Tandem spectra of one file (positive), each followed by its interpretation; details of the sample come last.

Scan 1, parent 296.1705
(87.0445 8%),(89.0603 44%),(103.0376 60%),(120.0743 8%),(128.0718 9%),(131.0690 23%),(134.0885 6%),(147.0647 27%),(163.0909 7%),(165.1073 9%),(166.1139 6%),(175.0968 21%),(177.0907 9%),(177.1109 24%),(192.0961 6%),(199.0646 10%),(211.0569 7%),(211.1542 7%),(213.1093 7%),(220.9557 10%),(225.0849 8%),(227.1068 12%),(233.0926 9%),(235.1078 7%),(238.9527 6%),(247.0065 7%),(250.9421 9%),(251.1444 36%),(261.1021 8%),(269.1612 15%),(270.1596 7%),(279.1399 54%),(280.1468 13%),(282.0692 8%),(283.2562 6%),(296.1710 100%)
Best ion formula, uncertain: C12H26NO7+. This spectrum alone may not be enough to confirm it. RT = 2.4 min

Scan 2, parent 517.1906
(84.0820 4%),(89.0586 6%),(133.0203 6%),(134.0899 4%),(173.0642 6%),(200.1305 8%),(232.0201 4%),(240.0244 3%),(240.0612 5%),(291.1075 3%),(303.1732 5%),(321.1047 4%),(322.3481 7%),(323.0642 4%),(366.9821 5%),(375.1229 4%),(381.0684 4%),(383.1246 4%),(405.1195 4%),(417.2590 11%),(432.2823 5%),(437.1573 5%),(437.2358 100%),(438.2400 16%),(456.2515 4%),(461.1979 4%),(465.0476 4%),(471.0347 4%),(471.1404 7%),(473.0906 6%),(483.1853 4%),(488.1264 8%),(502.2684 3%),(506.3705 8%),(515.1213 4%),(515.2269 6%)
Best ion formula, uncertain: C18H38NaO13S+. Another ion of the same compound would help confirm this. RT = 2.4 min.
Annotated peaks: 89.0586: C4H9O2+; 323.0642: C8H19O11S+; 437.2358: C18H38NaO10+

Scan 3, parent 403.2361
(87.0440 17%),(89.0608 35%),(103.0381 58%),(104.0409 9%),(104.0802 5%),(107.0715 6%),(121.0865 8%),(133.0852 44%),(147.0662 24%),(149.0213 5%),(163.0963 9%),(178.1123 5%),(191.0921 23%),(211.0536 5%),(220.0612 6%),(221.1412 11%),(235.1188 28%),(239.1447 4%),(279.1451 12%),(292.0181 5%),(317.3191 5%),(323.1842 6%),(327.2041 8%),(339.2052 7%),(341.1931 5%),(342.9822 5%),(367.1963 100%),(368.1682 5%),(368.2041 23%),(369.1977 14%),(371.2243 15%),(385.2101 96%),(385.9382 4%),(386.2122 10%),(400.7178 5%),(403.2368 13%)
Reads as metal adduct ion. RT = 2.5 min

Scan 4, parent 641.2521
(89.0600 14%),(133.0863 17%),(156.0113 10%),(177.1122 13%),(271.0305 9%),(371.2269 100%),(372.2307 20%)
Low-mass fragments fit 89.0600 C4H9O2+. RT = 2.5 min

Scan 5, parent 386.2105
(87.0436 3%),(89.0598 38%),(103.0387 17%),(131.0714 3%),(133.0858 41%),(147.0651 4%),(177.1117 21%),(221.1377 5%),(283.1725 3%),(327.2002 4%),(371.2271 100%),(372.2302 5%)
Likely magnesium adduct ion: MgC13H34N2O9+. This scan alone may not settle the call. RT = 2.5 min

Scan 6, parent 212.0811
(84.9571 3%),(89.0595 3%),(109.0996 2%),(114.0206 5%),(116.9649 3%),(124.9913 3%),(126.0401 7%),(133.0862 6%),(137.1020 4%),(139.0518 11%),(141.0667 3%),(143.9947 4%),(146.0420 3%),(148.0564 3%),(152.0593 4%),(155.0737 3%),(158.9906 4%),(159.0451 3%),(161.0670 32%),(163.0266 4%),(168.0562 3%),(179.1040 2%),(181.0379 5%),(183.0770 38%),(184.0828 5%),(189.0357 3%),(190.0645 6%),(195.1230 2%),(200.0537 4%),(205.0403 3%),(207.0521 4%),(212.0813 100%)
Best ion formula, uncertain: C12H10N3O+. This scan alone may not settle the call. RT = 2.5 min

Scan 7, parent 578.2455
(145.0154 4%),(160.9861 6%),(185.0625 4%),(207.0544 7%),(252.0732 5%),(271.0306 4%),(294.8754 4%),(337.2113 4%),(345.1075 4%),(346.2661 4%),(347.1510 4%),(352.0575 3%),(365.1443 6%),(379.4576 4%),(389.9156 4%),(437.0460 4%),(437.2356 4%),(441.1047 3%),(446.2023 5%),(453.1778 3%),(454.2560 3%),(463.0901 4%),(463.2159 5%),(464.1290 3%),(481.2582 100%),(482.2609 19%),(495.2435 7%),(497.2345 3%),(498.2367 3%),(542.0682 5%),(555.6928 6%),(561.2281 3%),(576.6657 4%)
Formula candidates: C30H41KN3O4S+ (score 0.57, explains 76%). Top candidate: [M+K]+ of C30H41N3O4S. If C30H41KN3O4S+: peaks explained: 495.2435 C27H40KN2O2S+, 446.2023 C25H33KN3S+, 365.1443 C20H26KN2S+, 347.1510 C20H24KN2O+, 345.1075 C21H22KS+, 252.0732 C9H15KN3O3+, 207.0544 C13H7N2O+. RT = 2.5 min

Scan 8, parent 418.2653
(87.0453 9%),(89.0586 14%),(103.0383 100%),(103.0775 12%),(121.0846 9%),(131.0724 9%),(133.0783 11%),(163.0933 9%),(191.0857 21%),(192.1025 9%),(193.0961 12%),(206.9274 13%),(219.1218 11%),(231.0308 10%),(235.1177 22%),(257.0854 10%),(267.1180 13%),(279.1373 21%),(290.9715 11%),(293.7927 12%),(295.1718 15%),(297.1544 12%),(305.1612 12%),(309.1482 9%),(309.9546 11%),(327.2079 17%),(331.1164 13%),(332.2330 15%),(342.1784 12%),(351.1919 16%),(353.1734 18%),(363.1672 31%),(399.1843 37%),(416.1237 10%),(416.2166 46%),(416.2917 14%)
Low-mass fragments fit 103.0383 C4H7O3+, 89.0586 C4H9O2+. RT = 2.5 min

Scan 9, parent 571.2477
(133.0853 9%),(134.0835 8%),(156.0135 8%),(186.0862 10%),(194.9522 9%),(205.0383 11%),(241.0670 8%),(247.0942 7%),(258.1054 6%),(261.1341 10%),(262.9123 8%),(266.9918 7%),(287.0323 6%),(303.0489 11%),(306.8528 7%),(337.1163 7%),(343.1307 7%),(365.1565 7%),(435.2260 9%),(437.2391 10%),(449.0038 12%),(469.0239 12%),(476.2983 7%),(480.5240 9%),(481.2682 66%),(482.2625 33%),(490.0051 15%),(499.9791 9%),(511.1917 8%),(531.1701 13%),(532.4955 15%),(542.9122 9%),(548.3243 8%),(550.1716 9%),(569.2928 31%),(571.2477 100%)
Best ion formula, uncertain: C29H40NaO10+. This scan alone may not settle the call. Much of the strong signal is not assigned to this ion. RT = 2.6 min

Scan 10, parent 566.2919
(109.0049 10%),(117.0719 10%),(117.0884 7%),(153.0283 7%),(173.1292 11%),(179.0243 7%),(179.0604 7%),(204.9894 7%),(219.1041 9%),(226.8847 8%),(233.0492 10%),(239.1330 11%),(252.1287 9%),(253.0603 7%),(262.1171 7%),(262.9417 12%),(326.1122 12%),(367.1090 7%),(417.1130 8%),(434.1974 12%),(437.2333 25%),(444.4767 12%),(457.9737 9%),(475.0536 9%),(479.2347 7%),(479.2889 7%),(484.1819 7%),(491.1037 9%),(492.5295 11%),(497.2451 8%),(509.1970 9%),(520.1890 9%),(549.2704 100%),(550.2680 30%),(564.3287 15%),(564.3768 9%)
Best ion formula, uncertain: C29H44NO10+. Another ion of the same compound would help confirm this. RT = 2.6 min.
Annotated peaks: 233.0492: C5H13O10+; 434.1974: C26H28NO5+; 437.2333: C27H33O5+; 549.2704: C29H41O10+

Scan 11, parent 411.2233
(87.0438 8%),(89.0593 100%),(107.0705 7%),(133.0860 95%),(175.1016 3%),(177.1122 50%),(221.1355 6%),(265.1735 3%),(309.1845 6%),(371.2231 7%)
Best ion formula, uncertain: C18H35O10+. This scan alone may not settle the call. RT = 2.6 min.
Annotated peaks: 87.0438: C4H7O2+; 89.0593: C4H9O2+; 107.0705: C4H11O3+; 177.1122: C8H17O4+

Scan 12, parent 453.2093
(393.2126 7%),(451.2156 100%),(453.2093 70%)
Composition C18H38KO10+; not identified further. Another ion of the same compound would help confirm this. Much of the strong signal is not assigned to this ion. RT = 2.6 min

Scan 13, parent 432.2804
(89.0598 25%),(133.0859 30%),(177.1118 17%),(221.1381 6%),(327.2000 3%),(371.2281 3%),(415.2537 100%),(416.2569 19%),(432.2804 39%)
Likely Nonaethylene glycol, OCCOCCOCCOCCOCCOCCOCCOCCOCCO (C18H38O10, [M+NH4]+). Likely class: Organooxygen compounds. RT = 2.6 min.
Structure candidates for C18H38O10 [M+NH4]+, most likely first: 87% Nonaethylene glycol, OCCOCCOCCOCCOCCOCCOCCOCCOCCO; 13% none of these
Annotated peaks: 89.0598: C4H9O2+ (piece *CCOCCO); 177.1118: C8H17O4+ (piece *CCOCCOCCOCCO); 221.1381: C10H21O5+ (piece *CCOCCOCCOCCOCCO); 415.2537: C18H39O10+; 432.2804: C18H42NO10+ precursor

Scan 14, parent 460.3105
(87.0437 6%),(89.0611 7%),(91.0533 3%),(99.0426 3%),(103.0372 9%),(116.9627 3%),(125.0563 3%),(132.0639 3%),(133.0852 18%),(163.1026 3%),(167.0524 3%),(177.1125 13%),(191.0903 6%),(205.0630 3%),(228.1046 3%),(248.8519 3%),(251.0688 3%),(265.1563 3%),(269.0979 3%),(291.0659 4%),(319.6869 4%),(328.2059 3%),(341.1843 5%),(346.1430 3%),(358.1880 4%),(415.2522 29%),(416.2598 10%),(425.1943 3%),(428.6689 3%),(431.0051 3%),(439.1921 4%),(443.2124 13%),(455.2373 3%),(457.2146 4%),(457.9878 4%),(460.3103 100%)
Neutral losses: C2H7N to 415.2522. Low-mass fragments fit 91.0533 C7H7+, 87.0437 C4H7O2+. RT = 2.6 min

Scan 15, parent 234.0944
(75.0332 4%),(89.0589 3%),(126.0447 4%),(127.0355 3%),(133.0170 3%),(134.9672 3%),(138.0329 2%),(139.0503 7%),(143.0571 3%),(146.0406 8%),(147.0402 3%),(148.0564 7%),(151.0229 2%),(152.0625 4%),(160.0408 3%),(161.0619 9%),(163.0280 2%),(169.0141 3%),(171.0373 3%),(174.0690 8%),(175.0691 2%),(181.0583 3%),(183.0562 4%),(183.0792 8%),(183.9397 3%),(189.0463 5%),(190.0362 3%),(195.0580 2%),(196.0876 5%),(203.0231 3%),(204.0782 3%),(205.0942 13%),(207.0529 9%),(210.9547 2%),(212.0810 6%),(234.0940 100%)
Low-mass fragments fit 89.0589 C4H9O2+. RT = 2.6 min

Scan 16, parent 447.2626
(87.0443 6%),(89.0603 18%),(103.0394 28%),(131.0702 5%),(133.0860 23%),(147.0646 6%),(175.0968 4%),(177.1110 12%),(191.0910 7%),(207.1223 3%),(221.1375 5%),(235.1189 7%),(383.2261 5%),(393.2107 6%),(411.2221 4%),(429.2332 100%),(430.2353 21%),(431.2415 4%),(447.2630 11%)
Low-mass fragments fit 103.0394 C4H7O3+, 89.0603 C4H9O2+, 87.0443 C4H7O2+. RT = 2.6 min

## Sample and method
Source: Homo sapiens
Mass spectrometer: maXis impact HD
This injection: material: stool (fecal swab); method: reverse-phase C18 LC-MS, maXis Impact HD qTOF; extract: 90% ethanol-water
Title: American Gut Phase 1 - Metabolomics
MassIVE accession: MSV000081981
